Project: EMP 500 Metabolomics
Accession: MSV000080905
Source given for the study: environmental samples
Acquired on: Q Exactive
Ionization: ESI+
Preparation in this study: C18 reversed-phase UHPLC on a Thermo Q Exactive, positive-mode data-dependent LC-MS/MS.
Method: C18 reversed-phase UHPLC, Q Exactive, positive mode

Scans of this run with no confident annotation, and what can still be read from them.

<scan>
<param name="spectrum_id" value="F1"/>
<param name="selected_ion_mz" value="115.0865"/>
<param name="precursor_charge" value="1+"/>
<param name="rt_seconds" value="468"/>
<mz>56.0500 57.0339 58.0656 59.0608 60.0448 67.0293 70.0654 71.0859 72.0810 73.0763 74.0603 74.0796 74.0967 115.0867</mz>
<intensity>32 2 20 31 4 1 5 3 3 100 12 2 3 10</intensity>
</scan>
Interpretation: Likely formula C5H10N2O ([M+H]+, ion C5H11N2O+). (p = 0.89).
Fragment ions: 56.0500 C3H6N+ | 58.0656 C3H8N+ | 59.0608 C2H7N2+ | 60.0448 C2H6NO+ | 70.0654 C4H8N+ | 73.0763 C3H9N2+ | 74.0603 C3H8NO+ | 115.0867 C5H11N2O+ (precursor)
Possible structures for C5H10N2O [M+H]+ (probability): N-(1-aminopropylidene)acetamide, CCC(N)=NC(C)=O: 0.10 | N-ethanimidoyl-N-methylacetamide, CC(=N)N(C)C(C)=O: 0.05 | none of these: 0.85

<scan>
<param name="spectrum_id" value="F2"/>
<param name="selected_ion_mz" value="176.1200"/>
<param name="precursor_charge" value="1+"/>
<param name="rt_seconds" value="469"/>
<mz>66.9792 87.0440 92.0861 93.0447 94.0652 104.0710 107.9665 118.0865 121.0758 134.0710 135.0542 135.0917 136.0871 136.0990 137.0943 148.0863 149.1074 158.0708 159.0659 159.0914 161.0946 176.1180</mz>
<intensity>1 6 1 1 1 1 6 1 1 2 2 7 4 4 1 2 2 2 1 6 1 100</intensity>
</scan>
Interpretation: Best ion formula, uncertain: C10H14N3+. (p = 0.84).
Fragment ions: 93.0447 C5H5N2+ | 94.0652 C6H8N+ | 121.0758 C7H9N2+ | 134.0710 C7H8N3+ | 135.0917 C8H11N2+ | 136.0871 C7H10N3+ | 136.0990 C8H12N2+• | 148.0863 C8H10N3+ | 149.1074 C9H13N2+ | 159.0914 C10H11N2+ | 176.1180 C10H14N3+ (precursor)

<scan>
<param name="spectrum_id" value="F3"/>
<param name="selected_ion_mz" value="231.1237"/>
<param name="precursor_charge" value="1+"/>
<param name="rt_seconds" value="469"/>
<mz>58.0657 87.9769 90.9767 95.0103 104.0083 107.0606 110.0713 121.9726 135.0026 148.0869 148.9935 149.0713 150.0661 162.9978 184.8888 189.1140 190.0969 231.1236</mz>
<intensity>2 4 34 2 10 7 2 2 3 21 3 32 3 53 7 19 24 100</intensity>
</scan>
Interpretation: Composition C12H15N4O+; not identified further. This scan alone may not settle the call.

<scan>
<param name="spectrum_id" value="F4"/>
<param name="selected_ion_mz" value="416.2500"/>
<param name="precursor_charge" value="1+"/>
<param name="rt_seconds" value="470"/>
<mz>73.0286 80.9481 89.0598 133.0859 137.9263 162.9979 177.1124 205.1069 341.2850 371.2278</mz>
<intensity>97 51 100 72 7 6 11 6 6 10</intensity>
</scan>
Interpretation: Likely formula C17H34O10 ([M+NH4]+, ion C17H38NO10+). Likely class: Carboxylic acids and derivatives. (p = 0.88).
Fragment ions: 73.0286 C3H5O2+ | 89.0598 C4H9O2+ | 133.0859 C6H13O3+ | 177.1124 C8H17O4+ | 205.1069 C9H17O5+ | 371.2278 C16H35O9+
Possible structures for C17H34O10 [M+NH4]+ (probability): O=COCCOCCOCCOCCOCCOCCOCCOCCO (in silico): 0.21 | none of these: 0.79

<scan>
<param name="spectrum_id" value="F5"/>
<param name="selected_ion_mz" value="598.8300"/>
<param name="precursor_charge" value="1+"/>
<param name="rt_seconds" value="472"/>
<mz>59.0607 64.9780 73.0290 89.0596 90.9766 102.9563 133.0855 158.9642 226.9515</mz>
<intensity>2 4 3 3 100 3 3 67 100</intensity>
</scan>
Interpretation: Reads as inorganic or metal-containing ion. (p = 0.80)

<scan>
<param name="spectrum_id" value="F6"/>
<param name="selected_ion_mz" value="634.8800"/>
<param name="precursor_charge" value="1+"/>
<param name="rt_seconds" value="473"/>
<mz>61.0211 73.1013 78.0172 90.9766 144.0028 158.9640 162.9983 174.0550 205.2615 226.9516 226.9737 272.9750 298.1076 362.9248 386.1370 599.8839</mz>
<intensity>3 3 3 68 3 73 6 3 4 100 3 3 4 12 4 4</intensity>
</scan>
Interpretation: Reads as inorganic or metal-containing ion. (p = 0.80)

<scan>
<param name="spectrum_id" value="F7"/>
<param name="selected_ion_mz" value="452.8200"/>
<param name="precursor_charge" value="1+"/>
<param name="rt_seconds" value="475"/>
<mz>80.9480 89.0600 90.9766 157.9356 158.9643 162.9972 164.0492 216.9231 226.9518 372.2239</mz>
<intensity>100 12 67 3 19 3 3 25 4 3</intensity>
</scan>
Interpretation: Reads as inorganic or metal-containing ion. (p = 0.80)

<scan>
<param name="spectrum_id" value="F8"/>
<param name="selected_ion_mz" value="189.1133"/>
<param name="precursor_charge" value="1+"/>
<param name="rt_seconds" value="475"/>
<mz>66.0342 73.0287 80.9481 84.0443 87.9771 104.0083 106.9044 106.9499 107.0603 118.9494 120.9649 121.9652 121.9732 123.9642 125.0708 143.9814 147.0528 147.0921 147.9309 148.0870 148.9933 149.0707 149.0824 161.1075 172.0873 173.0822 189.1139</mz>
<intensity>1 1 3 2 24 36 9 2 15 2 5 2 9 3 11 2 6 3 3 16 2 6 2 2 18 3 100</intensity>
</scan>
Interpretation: Best ion formula, uncertain: C10H13N4+.

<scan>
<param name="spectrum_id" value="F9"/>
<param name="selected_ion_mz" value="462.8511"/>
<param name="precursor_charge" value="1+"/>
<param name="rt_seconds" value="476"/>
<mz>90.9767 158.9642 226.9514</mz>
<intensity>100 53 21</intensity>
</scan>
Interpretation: Reads as salt cluster ion (C4H8O10Cl2Na6K+). (p = 0.87)

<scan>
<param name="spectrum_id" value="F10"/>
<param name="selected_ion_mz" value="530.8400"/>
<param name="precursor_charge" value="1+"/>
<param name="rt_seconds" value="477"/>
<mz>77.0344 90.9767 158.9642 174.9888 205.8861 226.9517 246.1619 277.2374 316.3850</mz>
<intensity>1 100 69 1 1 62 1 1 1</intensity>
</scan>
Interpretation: Reads as salt cluster ion (C5H9O12Cl2Na7K+). (p = 0.85)

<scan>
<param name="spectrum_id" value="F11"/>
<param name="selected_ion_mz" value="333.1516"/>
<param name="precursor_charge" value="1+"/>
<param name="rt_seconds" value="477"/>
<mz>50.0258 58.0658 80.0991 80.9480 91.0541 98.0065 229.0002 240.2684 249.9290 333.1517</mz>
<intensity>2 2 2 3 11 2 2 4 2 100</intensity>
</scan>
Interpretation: Composition C13H26NaO8+; not identified further. This ion alone may not settle the call.

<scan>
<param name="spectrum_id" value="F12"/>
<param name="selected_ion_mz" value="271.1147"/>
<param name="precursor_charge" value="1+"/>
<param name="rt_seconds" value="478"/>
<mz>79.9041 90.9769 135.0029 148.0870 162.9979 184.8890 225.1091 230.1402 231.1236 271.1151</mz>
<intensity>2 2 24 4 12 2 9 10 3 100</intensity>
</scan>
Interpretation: Reads as inorganic or metal-containing ion. This scan alone may not settle the call. (p = 0.78)

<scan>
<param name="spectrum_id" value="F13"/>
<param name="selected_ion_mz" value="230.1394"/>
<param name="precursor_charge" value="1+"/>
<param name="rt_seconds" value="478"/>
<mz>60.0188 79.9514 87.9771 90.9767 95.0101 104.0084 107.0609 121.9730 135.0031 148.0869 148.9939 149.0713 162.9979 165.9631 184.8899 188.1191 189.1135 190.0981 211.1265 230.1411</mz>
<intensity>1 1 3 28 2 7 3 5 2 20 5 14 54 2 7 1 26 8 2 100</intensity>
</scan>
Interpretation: Best ion formula, uncertain: C12H16N5+. This scan alone may not settle the call.

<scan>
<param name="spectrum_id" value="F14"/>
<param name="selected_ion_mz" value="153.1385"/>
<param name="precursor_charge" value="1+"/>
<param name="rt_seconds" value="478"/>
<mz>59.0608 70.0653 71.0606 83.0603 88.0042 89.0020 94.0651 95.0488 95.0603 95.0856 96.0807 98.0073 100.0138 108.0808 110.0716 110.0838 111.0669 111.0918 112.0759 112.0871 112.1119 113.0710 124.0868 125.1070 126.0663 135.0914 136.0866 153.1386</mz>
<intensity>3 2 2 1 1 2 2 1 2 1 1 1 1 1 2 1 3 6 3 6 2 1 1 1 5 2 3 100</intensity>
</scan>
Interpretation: Best ion formula, uncertain: C9H17N2+.

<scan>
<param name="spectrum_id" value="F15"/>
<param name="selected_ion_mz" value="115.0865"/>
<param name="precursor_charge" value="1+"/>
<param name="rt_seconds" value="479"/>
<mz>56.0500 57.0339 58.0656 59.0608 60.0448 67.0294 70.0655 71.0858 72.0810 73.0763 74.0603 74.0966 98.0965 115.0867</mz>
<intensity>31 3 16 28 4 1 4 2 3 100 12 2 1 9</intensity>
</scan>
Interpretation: Likely formula C5H10N2O ([M+H]+, ion C5H11N2O+). (p = 0.89).
Fragment ions: 56.0500 C3H6N+ | 58.0656 C3H8N+ | 59.0608 C2H7N2+ | 60.0448 C2H6NO+ | 70.0655 C4H8N+ | 73.0763 C3H9N2+ | 74.0603 C3H8NO+ | 115.0867 C5H11N2O+ (precursor)
Possible structures for C5H10N2O [M+H]+ (probability): N-(1-aminopropylidene)acetamide, CCC(N)=NC(C)=O: 0.10 | N-ethanimidoyl-N-methylacetamide, CC(=N)N(C)C(C)=O: 0.05 | none of these: 0.85

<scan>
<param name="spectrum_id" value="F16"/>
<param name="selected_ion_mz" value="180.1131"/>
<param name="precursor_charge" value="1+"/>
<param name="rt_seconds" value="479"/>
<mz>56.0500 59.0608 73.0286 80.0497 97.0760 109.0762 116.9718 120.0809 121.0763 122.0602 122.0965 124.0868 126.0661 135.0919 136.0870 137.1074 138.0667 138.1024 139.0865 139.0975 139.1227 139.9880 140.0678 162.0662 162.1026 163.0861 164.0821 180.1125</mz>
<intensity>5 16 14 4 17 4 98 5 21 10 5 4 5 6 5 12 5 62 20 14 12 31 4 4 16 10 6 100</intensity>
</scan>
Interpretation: Likely formula C9H13N3O ([M+H]+, ion C9H14N3O+). (p = 0.74).
Fragment ions: 56.0500 C3H6N+ | 59.0608 C2H7N2+ | 80.0497 C5H6N+ | 97.0760 C5H9N2+ | 109.0762 C6H9N2+ | 120.0809 C8H10N+ | 121.0763 C7H9N2+ | 122.0602 C7H8NO+ | 122.0965 C8H12N+ | 124.0868 C6H10N3+ | 126.0661 C5H8N3O+ | 135.0919 C8H11N2+ | 136.0870 C7H10N3+ | 137.1074 C8H13N2+ | 138.0667 C6H8N3O+ | 138.1024 C7H12N3+ | 139.0865 C7H11N2O+ | 162.1026 C9H12N3+ | 163.0861 C9H11N2O+ | 164.0821 C8H10N3O+ | 180.1125 C9H14N3O+ (precursor)

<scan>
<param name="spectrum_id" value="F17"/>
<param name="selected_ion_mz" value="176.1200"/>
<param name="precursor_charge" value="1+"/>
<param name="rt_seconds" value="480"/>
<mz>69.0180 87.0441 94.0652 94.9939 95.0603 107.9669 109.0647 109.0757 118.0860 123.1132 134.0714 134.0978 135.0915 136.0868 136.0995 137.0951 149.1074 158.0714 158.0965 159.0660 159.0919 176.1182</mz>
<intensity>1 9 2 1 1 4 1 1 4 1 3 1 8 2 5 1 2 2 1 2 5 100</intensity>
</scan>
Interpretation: Best ion formula, uncertain: C10H14N3+.

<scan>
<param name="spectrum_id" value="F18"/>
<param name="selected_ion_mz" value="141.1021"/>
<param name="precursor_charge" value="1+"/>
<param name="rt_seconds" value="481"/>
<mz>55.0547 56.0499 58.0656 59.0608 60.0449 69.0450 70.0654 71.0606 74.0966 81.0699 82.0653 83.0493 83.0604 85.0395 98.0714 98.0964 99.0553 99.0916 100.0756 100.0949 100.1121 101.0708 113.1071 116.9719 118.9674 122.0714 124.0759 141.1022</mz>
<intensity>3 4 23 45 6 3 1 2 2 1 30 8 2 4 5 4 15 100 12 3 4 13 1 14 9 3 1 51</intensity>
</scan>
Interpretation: Likely formula C7H12N2O ([M+H]+, ion C7H13N2O+). (p = 0.83).
Fragment ions: 58.0656 C3H8N+ | 59.0608 C2H7N2+ | 60.0449 C2H6NO+ | 82.0653 C5H8N+ | 83.0493 C5H7O+ | 85.0395 C3H5N2O+ | 98.0964 C6H12N+ | 99.0553 C4H7N2O+ | 99.0916 C5H11N2+ | 100.0756 C5H10NO+ | 101.0708 C4H9N2O+ | 141.1022 C7H13N2O+ (precursor)

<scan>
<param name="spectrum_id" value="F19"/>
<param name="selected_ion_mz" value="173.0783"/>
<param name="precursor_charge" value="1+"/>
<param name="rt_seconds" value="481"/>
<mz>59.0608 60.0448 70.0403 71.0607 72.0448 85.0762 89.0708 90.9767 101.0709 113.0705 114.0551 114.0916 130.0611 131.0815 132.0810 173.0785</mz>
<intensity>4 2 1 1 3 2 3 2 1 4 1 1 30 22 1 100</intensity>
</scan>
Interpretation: Best ion formula, uncertain: C6H14NaO4+. The call may need more than this one scan.
